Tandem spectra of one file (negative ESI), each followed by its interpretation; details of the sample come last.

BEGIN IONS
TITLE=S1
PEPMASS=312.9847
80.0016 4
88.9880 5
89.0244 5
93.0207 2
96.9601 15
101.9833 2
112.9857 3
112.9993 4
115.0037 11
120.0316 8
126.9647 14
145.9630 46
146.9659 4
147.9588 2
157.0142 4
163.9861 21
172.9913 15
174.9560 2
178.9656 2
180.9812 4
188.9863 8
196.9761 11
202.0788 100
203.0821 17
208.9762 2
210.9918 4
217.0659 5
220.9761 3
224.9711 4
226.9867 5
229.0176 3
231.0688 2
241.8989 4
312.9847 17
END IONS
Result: Best ion formula, uncertain: C12H9O6S2-. A better scan would help confirm this. Some main peaks are unassigned, so the spectrum may be mixed.

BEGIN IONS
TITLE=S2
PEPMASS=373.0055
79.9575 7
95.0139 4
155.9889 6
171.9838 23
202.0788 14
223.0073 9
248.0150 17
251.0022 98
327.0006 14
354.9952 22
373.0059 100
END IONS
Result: Neutral losses: H2O to 354.9952, CH2O2 to 327.0006. Candidate ion formulas, none certain: C17H10ClN2O4S-, score 0.78. Assuming C17H10ClN2O4S-: fragment formulas: 354.9952 C17H8ClN2O3S-, 327.0006 C16H8ClN2O2S-. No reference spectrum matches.

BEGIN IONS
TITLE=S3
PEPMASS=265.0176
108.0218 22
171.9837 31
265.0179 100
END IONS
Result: Likely formula C12H10O5S ([M-H]-, ion C12H9O5S-). Class: Benzene and substituted derivatives. Estimated probability 0.99.
Candidates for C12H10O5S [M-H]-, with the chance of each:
  4-(4-hydroxyphenoxy)benzenesulfonic acid, O=S(=O)(O)c1ccc(Oc2ccc(O)cc2)cc1, p=48%
  4-(2-hydroxyphenoxy)benzenesulfonic acid, O=S(=O)(O)c1ccc(Oc2ccccc2O)cc1, p=4%
  other, p=48%

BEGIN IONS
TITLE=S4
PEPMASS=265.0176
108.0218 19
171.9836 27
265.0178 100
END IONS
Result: Likely formula C12H10O5S ([M-H]-, ion C12H9O5S-). Class: Benzene and substituted derivatives. Estimated probability 0.99.
Candidates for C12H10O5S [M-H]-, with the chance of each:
  4-(4-hydroxyphenoxy)benzenesulfonic acid, O=S(=O)(O)c1ccc(Oc2ccc(O)cc2)cc1, p=48%
  4-(2-hydroxyphenoxy)benzenesulfonic acid, O=S(=O)(O)c1ccc(Oc2ccccc2O)cc1, p=4%
  other, p=48%

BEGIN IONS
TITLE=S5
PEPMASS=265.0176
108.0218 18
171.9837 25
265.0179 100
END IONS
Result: Likely formula C12H10O5S ([M-H]-, ion C12H9O5S-). Class: Benzene and substituted derivatives. Estimated probability 0.99.
Candidates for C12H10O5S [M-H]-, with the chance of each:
  4-(4-hydroxyphenoxy)benzenesulfonic acid, O=S(=O)(O)c1ccc(Oc2ccc(O)cc2)cc1, p=48%
  4-(2-hydroxyphenoxy)benzenesulfonic acid, O=S(=O)(O)c1ccc(Oc2ccccc2O)cc1, p=4%
  other, p=48%

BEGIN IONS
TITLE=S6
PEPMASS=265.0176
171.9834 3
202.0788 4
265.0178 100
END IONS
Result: Likely formula C12H10O5S ([M-H]-, ion C12H9O5S-).

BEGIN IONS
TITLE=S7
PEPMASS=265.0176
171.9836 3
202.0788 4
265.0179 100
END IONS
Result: Likely formula C12H10O5S ([M-H]-, ion C12H9O5S-).

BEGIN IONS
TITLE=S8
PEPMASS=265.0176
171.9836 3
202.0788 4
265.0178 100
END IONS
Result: Likely formula C12H10O5S ([M-H]-, ion C12H9O5S-).

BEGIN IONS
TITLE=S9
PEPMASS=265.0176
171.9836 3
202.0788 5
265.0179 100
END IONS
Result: Likely formula C12H10O5S ([M-H]-, ion C12H9O5S-).

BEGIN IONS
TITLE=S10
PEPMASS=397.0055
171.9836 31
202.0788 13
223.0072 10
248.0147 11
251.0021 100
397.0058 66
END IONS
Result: Candidate ion formulas, none certain: C16H13O8S2-, score 0.26. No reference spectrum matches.

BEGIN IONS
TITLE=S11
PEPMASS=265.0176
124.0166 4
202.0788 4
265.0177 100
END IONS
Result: Likely formula C12H10O5S ([M-H]-, ion C12H9O5S-).

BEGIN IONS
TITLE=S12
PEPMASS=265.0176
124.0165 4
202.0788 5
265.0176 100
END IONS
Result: Likely formula C12H10O5S ([M-H]-, ion C12H9O5S-).

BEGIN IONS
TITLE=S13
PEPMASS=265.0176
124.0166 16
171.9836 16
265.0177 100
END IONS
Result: Likely formula C12H10O5S ([M-H]-, ion C12H9O5S-). Estimated probability 0.79.

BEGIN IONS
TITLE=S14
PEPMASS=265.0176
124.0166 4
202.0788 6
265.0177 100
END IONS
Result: Likely formula C12H10O5S ([M-H]-, ion C12H9O5S-).

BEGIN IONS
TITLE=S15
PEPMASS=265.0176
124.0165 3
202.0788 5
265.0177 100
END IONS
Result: Likely formula C12H10O5S ([M-H]-, ion C12H9O5S-).

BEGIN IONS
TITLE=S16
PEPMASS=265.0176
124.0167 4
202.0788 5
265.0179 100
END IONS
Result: Likely formula C12H10O5S ([M-H]-, ion C12H9O5S-).
